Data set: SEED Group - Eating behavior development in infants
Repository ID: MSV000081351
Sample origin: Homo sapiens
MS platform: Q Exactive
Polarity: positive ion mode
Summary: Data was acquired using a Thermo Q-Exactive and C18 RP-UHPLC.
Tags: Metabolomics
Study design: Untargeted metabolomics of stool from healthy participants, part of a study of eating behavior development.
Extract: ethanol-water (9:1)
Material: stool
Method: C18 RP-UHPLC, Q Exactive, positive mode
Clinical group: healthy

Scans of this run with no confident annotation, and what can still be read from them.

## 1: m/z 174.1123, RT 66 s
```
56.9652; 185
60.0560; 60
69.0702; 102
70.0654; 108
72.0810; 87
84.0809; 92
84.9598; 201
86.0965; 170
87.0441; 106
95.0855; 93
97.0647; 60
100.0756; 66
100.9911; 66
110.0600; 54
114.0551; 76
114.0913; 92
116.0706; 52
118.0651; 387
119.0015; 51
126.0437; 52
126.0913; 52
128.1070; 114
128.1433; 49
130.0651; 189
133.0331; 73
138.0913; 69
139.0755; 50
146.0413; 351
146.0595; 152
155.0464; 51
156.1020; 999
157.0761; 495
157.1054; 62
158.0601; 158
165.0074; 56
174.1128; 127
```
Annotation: Likely formula C8H15NO3 ([M+H]+, ion C8H16NO3+).

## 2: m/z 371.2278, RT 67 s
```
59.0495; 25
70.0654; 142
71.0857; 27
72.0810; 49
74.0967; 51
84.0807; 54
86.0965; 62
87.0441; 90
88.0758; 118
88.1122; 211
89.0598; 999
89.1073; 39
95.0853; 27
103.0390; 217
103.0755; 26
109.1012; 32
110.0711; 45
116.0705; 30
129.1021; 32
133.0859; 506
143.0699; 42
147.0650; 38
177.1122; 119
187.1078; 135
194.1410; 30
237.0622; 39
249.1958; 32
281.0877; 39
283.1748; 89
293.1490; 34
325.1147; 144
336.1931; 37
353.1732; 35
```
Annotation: Low-mass fragments fit 103.0390 C4H7O3+, 89.0598 C4H9O2+, 88.1122 C5H14N+, 88.0758 C4H10NO+, 87.0441 C4H7O2+, 86.0965 C5H12N+, 84.0807 C5H10N+, 74.0967 C4H12N+, 70.0654 C4H8N+. Often a marker: 89.0598 (polyethylene glycol unit); isomers are possible.

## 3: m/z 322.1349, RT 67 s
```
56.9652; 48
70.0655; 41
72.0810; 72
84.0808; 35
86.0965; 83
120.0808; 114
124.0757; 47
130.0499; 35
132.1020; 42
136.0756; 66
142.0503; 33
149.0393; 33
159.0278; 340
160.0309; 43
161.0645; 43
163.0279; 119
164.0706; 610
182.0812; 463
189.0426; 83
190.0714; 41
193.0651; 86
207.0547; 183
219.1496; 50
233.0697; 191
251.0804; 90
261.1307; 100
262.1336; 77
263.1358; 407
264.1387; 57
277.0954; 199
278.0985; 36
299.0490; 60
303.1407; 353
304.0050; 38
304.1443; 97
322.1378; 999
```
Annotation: Low-mass fragments fit 120.0808 C8H10N+, 86.0965 C5H12N+, 84.0808 C5H10N+, 72.0810 C4H10N+, 70.0655 C4H8N+. Often a marker: 120.0808 (phenylalanine immonium); isomers are possible.

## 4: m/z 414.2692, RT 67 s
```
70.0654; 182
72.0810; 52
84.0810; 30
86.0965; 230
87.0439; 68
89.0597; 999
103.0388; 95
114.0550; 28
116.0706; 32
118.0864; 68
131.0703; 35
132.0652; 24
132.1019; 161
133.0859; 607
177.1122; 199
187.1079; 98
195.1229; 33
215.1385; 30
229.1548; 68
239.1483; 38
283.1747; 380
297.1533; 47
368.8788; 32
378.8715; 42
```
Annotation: Candidate ion formulas, none certain: C18H40NO9+, score 0.78. If C18H40NO9+: assigned ions: 297.1533 C12H25O8+, 283.1747 C12H27O7+, 177.1122 C8H17O4+, 103.0388 C4H7O3+, 89.0597 C4H9O2+, 87.0439 C4H7O2+.

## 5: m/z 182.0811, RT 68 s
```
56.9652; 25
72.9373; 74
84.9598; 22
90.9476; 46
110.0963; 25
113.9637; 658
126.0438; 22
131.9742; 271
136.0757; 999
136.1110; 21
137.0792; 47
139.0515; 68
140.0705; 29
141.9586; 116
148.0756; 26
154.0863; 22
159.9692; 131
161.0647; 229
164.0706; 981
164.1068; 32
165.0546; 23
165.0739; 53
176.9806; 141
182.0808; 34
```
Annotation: Likely formula C9H11NO3 ([M+H]+, ion C9H12NO3+).
Peak assignments: 136.0757 C8H10NO+; 164.0706 C9H10NO2+; 182.0808 C9H12NO3+ precursor

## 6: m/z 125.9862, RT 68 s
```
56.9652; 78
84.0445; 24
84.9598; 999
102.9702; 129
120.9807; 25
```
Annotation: Probably not a sample metabolite as such: calcium adduct ion, CaC3H4NO2+.

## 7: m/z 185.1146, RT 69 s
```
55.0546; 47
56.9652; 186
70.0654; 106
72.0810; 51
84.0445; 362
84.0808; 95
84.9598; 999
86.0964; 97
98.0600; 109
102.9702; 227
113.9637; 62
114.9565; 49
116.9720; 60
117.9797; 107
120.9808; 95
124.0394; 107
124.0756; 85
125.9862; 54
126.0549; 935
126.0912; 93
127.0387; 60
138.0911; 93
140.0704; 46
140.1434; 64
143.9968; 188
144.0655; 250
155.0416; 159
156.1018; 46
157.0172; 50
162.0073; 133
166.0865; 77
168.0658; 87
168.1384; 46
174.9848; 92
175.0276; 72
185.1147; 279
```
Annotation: Low-mass fragments fit 138.0911 C8H12NO+, 126.0912 C7H12NO+, 126.0549 C6H8NO2+, 124.0756 C7H10NO+.

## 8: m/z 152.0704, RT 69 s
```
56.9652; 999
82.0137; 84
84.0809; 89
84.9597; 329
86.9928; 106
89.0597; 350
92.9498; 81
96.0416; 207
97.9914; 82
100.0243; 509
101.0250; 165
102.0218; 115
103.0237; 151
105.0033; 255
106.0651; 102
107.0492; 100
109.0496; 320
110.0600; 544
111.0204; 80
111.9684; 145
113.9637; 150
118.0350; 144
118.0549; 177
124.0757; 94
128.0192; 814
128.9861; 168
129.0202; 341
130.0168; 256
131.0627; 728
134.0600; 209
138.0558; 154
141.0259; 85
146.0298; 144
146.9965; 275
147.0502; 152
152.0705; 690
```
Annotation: Likely formula C8H9NO2 ([M+H]+, ion C8H10NO2+). Much of the strong signal is not assigned to this ion.

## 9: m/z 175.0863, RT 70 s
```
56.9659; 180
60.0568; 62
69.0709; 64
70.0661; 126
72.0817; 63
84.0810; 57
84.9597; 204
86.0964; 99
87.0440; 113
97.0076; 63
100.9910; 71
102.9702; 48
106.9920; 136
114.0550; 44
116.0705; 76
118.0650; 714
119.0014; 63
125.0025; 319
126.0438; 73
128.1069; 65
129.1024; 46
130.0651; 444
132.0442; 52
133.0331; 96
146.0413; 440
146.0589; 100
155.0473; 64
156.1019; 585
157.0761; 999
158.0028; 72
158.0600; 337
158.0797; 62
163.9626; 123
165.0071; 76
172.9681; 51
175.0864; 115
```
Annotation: Likely formula C10H10N2O ([M+H]+, ion C10H11N2O+). This scan alone may not settle the call.
Peak assignments: 118.0650 C8H8N+; 130.0651 C9H8N+; 132.0442 C8H6NO+; 157.0761 C10H9N2+; 158.0600 C10H8NO+; 175.0864 C10H11N2O+ precursor

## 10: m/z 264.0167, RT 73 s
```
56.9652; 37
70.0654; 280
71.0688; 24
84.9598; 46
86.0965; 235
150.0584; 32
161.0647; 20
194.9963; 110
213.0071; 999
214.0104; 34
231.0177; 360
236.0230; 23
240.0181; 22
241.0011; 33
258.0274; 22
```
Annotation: Low-mass fragments fit 70.0654 C4H8N+. Often a marker: 70.0654 (proline immonium); isomers are possible.

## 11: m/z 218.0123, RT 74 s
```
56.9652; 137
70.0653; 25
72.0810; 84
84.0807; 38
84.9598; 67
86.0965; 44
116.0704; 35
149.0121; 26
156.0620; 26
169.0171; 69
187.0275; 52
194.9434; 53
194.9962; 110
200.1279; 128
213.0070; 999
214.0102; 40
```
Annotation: Reads as metal adduct ion.

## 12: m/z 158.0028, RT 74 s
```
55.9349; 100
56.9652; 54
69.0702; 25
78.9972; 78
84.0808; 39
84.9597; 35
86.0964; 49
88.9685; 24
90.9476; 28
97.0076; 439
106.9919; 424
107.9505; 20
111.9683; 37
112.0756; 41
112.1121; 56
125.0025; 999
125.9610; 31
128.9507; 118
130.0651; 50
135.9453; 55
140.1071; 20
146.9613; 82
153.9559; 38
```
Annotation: No confident match or formula.

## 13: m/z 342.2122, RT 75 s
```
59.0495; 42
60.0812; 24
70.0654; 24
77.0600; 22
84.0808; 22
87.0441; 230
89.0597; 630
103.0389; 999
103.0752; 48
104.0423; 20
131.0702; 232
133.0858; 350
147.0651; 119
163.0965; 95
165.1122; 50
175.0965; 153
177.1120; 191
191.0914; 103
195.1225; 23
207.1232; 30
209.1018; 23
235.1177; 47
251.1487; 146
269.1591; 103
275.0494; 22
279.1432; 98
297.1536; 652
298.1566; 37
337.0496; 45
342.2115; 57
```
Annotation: [M+NH4]+ of C14H28O8; a weak lead is CCOC(=O)COCCOCCOCCOCCOCCO or something close to it.
Peak assignments: 59.0495 C3H7O+; 87.0441 C4H7O2+; 89.0597 C4H9O2+; 103.0389 C4H7O3+; 103.0752 C5H11O2+; 131.0702 C6H11O3+; 147.0651 C6H11O4+; 163.0965 C7H15O4+; 165.1122 C7H17O4+; 175.0965 C8H15O4+; 177.1120 C8H17O4+; 251.1487 C11H23O6+; 269.1591 C11H25O7+; 279.1432 C12H23O7+; 297.1536 C12H25O8+; 342.2115 C14H32NO8+ precursor
Candidates for C14H28O8 [M+NH4]+, with the chance of each: CCOC(=O)COCCOCCOCCOCCOCCO, p=42%; something else, p=58%

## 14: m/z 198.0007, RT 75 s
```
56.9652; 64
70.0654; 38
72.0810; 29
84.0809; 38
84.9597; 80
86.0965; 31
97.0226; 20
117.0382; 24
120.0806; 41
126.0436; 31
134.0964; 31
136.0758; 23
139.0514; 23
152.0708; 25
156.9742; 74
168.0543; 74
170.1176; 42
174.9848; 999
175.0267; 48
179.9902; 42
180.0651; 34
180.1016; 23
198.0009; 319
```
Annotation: Probably not a sample metabolite as such: calcium adduct ion, CaC5H8N3OS+.

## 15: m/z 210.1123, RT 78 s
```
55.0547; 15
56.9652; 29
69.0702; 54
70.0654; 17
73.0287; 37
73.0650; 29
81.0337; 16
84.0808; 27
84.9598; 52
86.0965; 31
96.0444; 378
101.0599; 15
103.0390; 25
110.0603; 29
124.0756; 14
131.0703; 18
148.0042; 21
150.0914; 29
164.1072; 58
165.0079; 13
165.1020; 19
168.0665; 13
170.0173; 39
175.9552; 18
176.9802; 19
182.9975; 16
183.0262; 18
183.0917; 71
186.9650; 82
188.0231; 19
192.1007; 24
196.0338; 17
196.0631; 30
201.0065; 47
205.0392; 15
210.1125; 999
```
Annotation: Likely formula C11H15NO3 ([M+H]+, ion C11H16NO3+).
Peak assignments: 69.0702 C5H9+; 70.0654 C4H8N+; 73.0287 C3H5O2+; 73.0650 C4H9O+; 81.0337 C5H5O+; 84.0808 C5H10N+; 86.0965 C5H12N+; 96.0444 C5H6NO+; 101.0599 C5H9O2+; 103.0390 C4H7O3+; 110.0603 C6H8NO+; 131.0703 C6H11O3+; 150.0914 C9H12NO+; 164.1072 C10H14NO+; 210.1125 C11H16NO3+ precursor
